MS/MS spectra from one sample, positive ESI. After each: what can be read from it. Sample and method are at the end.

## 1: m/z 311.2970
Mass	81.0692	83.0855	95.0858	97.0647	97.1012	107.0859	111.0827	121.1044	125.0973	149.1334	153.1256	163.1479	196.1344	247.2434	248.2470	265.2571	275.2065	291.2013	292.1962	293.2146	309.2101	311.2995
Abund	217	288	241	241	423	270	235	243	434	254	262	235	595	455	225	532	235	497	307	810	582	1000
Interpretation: Precursor loses C2H6O to 265.2571. Fragments with one fitting formula: 125.0973 C8H13O+, 107.0859 C8H11+, 97.1012 C7H13+, 95.0858 C7H11+, 83.0855 C6H11+. Eluted at 3.5 min.

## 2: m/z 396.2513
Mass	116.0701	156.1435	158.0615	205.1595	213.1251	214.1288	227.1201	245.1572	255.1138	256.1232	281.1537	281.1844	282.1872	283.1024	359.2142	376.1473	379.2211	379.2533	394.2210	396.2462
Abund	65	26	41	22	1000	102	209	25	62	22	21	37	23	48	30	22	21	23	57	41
ion	C5H10NO2+	-	C10H8NO+	-	-	-	-	-	-	-	-	-	-	-	-	-	-	-	-	C20H34N3O5+ precursor
Interpretation: Ion C20H34N3O5+, likely [M+H]+ of C20H33N3O5; structure open. Class: Polypeptides. A better scan would help confirm this. Eluted at 3.5 min.
Structure candidates for C20H33N3O5 [M+H]+, most likely first: 0.11 CCCC(=O)NC(C(=O)N1CCCC1C(=O)N1CCCC1C(=O)O)C(C)CC (in silico); 0.89 not listed

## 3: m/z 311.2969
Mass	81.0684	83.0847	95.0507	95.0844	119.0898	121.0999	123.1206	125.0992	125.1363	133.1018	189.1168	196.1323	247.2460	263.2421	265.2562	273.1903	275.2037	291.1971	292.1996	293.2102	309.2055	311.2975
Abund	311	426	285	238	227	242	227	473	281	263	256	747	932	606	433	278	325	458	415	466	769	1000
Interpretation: Best ion formula, uncertain: C20H39O2+. A better scan would help confirm this. Some main peaks are unassigned, so the spectrum may be mixed. Eluted at 3.5 min.

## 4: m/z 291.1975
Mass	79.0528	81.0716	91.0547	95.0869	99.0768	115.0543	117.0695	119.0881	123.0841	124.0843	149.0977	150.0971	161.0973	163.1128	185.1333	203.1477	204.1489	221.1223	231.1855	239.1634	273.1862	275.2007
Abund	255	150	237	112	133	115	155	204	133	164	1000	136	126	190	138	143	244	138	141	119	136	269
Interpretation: Precursor loses H2O to 273.1862. Fragments with one fitting formula: 115.0543 C9H7+, 95.0869 C7H11+, 91.0547 C7H7+. Candidate ion formulas, none certain: C15H31O3S+ 0.12. Eluted at 3.5 min.

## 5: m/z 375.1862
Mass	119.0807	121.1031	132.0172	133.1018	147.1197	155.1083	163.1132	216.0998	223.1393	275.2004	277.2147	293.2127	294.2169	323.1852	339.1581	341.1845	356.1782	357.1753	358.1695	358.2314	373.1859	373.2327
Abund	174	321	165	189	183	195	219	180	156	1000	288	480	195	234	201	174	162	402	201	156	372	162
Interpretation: Precursor loses H2O to 357.1753. Fragments with one fitting formula: 133.1018 C10H13+. Eluted at 3.5 min.

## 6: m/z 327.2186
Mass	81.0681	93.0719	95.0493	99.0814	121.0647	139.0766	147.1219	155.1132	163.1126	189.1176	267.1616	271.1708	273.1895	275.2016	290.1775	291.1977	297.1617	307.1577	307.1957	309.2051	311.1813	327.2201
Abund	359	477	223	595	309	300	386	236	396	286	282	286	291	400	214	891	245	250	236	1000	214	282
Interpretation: Best ion formula, uncertain: C18H31O5+. Eluted at 3.5 min.

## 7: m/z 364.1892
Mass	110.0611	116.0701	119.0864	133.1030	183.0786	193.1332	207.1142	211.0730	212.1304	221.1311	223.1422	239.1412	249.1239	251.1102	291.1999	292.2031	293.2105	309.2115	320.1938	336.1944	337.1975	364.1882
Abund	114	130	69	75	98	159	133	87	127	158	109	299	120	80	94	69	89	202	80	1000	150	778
ion	C6H8NO+	C5H10NO2+	C9H11+	-	-	C11H17N2O+	C11H15N2O2+	C9H11N2O4+	-	C17H17+	C12H19N2O2+	-	C13H17N2O3+	-	-	C16H26N3O2+	-	-	C17H26N3O3+	C17H26N3O4+	-	-
Interpretation: Best ion formula, uncertain: C18H26N3O5+. A better scan would help confirm this. Eluted at 3.5 min.

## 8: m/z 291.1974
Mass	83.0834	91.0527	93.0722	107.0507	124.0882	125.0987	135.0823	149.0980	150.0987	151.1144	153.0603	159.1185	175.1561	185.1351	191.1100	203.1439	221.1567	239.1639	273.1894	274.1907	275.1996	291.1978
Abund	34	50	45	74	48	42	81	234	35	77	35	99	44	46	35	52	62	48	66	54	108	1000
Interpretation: Best ion formula, uncertain: C18H27O3+. A better scan would help confirm this. Eluted at 3.5 min.

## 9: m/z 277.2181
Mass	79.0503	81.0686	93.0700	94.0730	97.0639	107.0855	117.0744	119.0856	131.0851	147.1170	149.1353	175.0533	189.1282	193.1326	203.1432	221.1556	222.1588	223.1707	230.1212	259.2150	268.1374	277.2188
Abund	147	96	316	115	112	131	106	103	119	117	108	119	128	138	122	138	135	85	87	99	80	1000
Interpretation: Precursor loses C4H8 to 221.1556. Fragments with one fitting formula: 147.1170 C11H15+. Eluted at 3.5 min.

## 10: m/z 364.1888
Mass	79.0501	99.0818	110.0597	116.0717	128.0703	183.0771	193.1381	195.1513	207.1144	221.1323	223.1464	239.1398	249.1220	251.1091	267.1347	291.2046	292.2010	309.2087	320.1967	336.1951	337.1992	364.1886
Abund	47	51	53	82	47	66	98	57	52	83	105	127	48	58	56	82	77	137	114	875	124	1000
ion	-	C6H11O+	C6H8NO+	C5H10NO2+	C6H10NO2+	C8H11N2O3+	-	-	-	C17H17+	C17H19+	C12H19N2O3+	C13H17N2O3+	C17H15O2+	C13H19N2O4+	-	C16H26N3O2+	-	C17H26N3O3+	C17H26N3O4+	-	C18H26N3O5+ precursor
Interpretation: Best ion formula, uncertain: C18H26N3O5+. A better scan would help confirm this. Eluted at 3.5 min.

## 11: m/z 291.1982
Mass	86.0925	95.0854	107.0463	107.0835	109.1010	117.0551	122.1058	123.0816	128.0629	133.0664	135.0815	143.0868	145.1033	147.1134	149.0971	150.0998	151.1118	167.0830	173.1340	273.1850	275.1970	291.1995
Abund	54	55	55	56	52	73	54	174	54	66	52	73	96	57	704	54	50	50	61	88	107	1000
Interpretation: Candidate ion formulas, none certain: C18H27O3+ 0.62; C15H31O3S+ 0.38. Assuming C18H27O3+: main product ions: 273.1850 C18H25O2+, 173.1340 C13H17+, 151.1118 C10H15O+, 149.0971 C10H13O+, 143.0868 C11H11+, 135.0815 C9H11O+, 123.0816 C8H11O+, 117.0551 C5H9O3+, 109.1010 C8H13+, 95.0854 C7H11+. Eluted at 3.5 min.

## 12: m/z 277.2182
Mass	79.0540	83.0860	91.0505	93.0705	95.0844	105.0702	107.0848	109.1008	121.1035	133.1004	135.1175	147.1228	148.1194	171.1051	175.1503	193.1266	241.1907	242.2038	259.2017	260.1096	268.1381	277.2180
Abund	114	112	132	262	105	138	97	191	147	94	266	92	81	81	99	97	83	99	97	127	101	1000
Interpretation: Best ion formula, uncertain: C18H29O2+. Eluted at 3.5 min.

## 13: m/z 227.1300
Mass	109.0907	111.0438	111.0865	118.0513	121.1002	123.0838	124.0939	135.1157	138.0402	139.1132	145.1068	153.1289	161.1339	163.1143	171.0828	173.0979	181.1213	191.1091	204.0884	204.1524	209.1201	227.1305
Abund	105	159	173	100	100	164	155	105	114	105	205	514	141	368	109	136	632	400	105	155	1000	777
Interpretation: Precursor loses H2O to 209.1201, 2 H2O to 191.1091, CH2O2 + H2O to 163.1143, C2H2O3 to 153.1289. Fragments with one fitting formula: 153.1289 C10H17O+, 139.1132 C9H15O+. Eluted at 3.6 min.

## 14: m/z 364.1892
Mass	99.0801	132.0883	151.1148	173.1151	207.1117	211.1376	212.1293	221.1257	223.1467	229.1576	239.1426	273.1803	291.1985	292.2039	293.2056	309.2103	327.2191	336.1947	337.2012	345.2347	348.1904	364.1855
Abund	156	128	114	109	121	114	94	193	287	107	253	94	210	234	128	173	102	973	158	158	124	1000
ion	C6H11O+	-	-	-	C11H15N2O2+	-	C11H18NO3+	-	C17H19+	C16H21O+	C17H19O+	-	-	C16H26N3O2+	-	-	-	C17H26N3O4+	-	-	-	C18H26N3O5+ precursor
Interpretation: Best ion formula, uncertain: C18H26N3O5+. A better scan would help confirm this. Eluted at 3.6 min.

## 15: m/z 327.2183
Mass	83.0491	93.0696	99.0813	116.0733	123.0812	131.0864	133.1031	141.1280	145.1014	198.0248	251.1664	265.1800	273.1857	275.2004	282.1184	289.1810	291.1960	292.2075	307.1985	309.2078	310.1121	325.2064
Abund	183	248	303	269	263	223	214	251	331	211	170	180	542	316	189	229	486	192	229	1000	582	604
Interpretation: Best ion formula, uncertain: C18H31O5+. The call may need more than this one scan. Eluted at 3.6 min.

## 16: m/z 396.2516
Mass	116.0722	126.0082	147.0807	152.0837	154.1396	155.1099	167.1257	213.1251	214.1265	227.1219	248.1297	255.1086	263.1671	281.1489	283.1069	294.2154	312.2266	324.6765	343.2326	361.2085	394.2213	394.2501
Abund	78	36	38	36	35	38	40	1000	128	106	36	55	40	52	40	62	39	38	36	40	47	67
ion	C5H10NO2+	-	-	-	-	-	-	-	-	-	-	-	-	C14H21N2O4+	-	C16H28N3O2+	-	-	-	C20H29N2O4+	-	-
Interpretation: Ion C20H34N3O5+, likely [M+H]+ of C20H33N3O5; structure open. Class: Polypeptides. A better scan would help confirm this. Eluted at 3.6 min.
Structure candidates for C20H33N3O5 [M+H]+, most likely first: 0.13 CCCC(=O)NC(C(=O)N1CCCC1C(=O)N1CCCC1C(=O)O)C(C)CC (in silico); 0.87 not listed

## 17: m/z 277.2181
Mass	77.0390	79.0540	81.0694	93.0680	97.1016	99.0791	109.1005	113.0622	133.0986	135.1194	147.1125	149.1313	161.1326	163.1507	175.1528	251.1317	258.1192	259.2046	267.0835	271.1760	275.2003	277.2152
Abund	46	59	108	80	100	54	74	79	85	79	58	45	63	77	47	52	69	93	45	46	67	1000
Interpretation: Best ion formula, uncertain: C18H29O2+. Eluted at 3.6 min.

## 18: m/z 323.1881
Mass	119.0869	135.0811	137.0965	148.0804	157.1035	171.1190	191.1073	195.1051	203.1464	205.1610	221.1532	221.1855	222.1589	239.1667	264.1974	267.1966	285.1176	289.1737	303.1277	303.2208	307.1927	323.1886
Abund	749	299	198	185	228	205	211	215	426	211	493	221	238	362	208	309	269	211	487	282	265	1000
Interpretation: No annotation. Eluted at 3.6 min.

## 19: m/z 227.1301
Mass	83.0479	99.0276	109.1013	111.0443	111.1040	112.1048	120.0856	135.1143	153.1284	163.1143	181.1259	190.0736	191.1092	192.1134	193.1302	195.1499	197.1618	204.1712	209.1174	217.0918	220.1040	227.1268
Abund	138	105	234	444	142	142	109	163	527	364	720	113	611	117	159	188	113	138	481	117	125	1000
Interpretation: Ion formula C12H19O4+; adduct and structure open. A better scan would help confirm this. Eluted at 3.6 min.

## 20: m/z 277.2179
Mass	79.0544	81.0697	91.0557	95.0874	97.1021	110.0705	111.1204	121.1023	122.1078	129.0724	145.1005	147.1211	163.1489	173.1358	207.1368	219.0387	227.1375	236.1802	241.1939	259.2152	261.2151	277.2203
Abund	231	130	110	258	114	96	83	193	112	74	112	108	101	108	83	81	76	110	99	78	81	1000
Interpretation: Fragments with one fitting formula: 163.1489 C12H19+, 121.1023 C9H13+, 97.1021 C7H13+, 79.0544 C6H7+. Eluted at 3.6 min.

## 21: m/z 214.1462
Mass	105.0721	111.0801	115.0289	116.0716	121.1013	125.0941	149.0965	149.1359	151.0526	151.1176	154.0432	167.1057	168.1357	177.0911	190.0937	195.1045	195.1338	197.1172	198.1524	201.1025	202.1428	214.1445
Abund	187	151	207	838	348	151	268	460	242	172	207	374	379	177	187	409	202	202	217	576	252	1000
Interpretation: Best ion formula, uncertain: C11H20NO3+. A better scan would help confirm this. Some main peaks are unassigned, so the spectrum may be mixed. Eluted at 3.6 min.

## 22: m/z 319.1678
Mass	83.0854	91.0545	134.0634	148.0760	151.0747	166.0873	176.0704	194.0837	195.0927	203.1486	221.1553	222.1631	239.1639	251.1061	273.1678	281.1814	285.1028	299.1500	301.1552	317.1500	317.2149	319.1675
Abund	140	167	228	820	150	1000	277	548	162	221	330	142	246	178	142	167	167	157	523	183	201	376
ion	C6H11+	C7H7+	-	C9H10NO+	C9H11O2+	C9H12NO2+	C10H10NO2+	-	-	-	C14H21O2+	-	-	-	-	-	-	-	C17H21N2O3+	-	-	C17H23N2O4+ precursor
Interpretation: Ion C17H23N2O4+, likely [M+H]+ of C17H22N2O4; structure open. A better scan would help confirm this. Eluted at 3.6 min.
Structure candidates for C17H22N2O4 [M+H]+, most likely first: 0.10 CCc1c(Cc2[nH]c(C(=O)O)c(C)c2CC)[nH]c(C(=O)O)c1C; 0.90 not listed

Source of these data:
Species: Mus musculus
Instrument: maXis
Preparation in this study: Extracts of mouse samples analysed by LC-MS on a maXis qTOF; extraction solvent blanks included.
Sample metadata: model: MUP-uPA; genotype: Cd8a knockout
Project: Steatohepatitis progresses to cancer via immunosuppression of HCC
